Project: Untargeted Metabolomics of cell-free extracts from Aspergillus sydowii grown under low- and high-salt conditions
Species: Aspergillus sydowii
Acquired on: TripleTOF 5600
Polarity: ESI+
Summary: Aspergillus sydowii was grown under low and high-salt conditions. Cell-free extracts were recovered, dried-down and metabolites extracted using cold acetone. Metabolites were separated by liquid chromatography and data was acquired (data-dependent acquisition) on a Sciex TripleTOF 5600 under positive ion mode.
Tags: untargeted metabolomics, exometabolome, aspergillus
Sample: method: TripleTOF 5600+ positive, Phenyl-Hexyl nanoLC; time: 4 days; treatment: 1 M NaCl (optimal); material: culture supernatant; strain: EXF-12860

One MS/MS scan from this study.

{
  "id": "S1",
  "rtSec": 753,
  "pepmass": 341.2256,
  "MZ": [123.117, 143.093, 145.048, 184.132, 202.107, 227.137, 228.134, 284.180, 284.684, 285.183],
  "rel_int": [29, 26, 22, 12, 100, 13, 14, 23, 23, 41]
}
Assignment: Formula: undetermined. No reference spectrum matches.
